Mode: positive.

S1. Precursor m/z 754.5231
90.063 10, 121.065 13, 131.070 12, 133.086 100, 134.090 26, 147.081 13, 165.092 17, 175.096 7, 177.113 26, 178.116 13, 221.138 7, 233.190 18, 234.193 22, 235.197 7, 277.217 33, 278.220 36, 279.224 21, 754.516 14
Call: Low-mass fragments fit 165.092 C10H13O2+, 133.086 C6H13O3+, 131.070 C6H11O3+, 121.065 C8H9O+. Commonly read as 133.086 (polyethylene glycol unit), though other structures fit. Retention time: 5.7 min.

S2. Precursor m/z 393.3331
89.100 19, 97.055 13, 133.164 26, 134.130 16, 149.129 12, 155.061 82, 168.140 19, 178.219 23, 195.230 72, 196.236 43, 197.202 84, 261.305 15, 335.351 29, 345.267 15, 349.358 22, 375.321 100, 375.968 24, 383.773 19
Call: Low-mass fragments fit 155.061 C10H7N2+, 149.129 C6H17N2O2+. Retention time: 6.5 min.

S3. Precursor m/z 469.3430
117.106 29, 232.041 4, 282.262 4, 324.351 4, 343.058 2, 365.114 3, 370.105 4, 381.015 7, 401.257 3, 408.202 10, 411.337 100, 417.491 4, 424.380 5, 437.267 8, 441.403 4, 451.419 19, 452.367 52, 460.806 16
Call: Best ion formula, uncertain: C29H45N2O3+. Some main peaks are unassigned, so the spectrum may be mixed. Retention time: 7.0 min.

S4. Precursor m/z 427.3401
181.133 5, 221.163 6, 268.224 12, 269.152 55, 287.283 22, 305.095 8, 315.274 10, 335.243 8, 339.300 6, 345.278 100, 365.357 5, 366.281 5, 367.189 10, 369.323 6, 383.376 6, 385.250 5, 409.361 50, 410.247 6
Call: Best ion formula, uncertain: C23H48NaO5+. Another ion of the same compound would help confirm this. Retention time: 7.2 min.

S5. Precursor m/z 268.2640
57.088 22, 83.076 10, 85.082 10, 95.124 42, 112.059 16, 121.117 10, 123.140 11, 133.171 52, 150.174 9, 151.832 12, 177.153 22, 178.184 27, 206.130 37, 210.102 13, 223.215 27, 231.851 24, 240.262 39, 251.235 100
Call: Best ion formula, uncertain: C17H34NO+. A better scan would help confirm this. Some main peaks are unassigned, so the spectrum may be mixed. Retention time: 8.1 min.

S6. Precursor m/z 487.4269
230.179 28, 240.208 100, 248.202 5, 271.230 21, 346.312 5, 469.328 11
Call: Candidate ion formulas, none certain: C31H55N2O2+ (score 0.71, explains 67%). Top candidate: [M+H]+ of C31H54N2O2. If C31H55N2O2+: fragment formulas: 346.312 C23H40NO+, 248.202 C16H26NO+. Retention time: 8.7 min.

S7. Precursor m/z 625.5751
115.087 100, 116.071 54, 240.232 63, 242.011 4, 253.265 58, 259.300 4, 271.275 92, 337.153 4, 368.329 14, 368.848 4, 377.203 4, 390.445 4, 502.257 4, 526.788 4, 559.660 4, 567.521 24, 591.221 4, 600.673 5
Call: Low-mass fragments fit 116.071 C5H10NO2+, 115.087 C5H11N2O+. Retention time: 11.4 min.

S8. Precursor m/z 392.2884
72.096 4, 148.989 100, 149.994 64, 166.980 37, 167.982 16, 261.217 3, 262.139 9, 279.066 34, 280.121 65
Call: Best ion formula, uncertain: C24H39O4+. What was isolated is the M+1 isotope of that ion. Retention time: 12.0 min.

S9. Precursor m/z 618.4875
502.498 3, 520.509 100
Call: A weak lead: CerP 34:1;O2, C34H68NO6P, [M+H]+. Confidence 0.67. Retention time: 13.4 min.
Assigned peaks: 520.509 = C34H66NO2+

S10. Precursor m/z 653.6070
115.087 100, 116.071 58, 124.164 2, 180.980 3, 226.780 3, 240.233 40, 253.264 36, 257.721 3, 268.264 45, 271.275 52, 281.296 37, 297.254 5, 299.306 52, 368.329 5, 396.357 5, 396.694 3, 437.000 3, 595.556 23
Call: Low-mass fragments fit 116.071 C5H10NO2+, 115.087 C5H11N2O+. Retention time: 13.4 min.

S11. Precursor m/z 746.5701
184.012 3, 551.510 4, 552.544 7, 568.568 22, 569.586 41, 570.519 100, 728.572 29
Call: [M+H]+ of C41H80NO8P; a weak lead is CCCCCCCCCCCC=CCCCCC(=O)OCC(O)COP(=O)(O)OCCNC(=O)CCCCCCCCCCCCCCCCC or something close to it. Confidence 0.50. Retention time: 13.6 min.
Assigned peaks: 568.568 = C36H74NO3+; 569.586 = C37H77O3+

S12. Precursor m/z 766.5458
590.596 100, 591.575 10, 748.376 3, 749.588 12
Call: Ion formula C41H77NNaO10+; adduct and structure open. Another ion of the same compound would help confirm this. Some main peaks are unassigned, so the spectrum may be mixed. Retention time: 13.7 min.

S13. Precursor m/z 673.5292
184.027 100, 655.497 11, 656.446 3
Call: Best ion formula, uncertain: C37H74N2O6P+. Retention time: 14.1 min.

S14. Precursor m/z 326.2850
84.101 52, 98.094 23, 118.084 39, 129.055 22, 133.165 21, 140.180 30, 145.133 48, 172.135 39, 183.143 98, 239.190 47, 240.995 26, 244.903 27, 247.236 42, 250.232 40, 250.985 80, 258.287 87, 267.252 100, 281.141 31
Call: Best ion formula, uncertain: C23H36N+. A better scan would help confirm this. Some main peaks are unassigned, so the spectrum may be mixed. Retention time: 14.3 min.

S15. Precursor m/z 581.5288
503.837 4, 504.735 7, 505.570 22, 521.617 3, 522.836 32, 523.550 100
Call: Likely inorganic or metal-containing ion. Confidence 0.65. Retention time: 14.6 min.

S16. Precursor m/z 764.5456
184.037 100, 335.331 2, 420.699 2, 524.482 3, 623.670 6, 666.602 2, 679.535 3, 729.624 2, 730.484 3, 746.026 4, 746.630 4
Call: Likely formula C40H78NO10P ([M+H]+, ion C40H79NO10P+). A better scan would help confirm this. Confidence 0.76. Retention time: 15.5 min.
Assigned peaks: 184.037 = C4H11NO5P+

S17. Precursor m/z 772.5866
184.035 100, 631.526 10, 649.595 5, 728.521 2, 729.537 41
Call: Ion formula C43H83NO8P+; adduct and structure open. A better scan would help confirm this. Retention time: 20.2 min.

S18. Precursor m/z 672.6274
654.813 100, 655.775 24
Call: Ion formula C42H83NNaO3+; adduct and structure open. Another ion of the same compound would help confirm this. Retention time: 25.5 min.

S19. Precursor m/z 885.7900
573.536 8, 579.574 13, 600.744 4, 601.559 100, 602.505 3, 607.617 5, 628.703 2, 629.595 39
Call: Likely formula C55H106O6 ([M+Na]+, ion C55H106NaO6+). Likely class: Glycerolipids. A better scan would help confirm this. Confidence 0.92. Retention time: 29.3 min.
Assigned peaks: 579.574 = C38H75O3+; 601.559 = C40H73O3+

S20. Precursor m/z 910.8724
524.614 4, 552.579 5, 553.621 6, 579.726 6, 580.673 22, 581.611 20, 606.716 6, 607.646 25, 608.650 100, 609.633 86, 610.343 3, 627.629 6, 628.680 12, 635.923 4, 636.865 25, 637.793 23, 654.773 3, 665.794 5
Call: Best ion formula, uncertain: C57H114NO6+. What was isolated is the M+2 isotope of that ion. Retention time: 29.6 min.

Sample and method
Sample origin: Homo sapiens
Mass spectrometer: LTQ Orbitrap Velos
Strain: HEK293T
Treatment: viral protein NSP4 plasmid
Material: cells
Time: 48 h
Project: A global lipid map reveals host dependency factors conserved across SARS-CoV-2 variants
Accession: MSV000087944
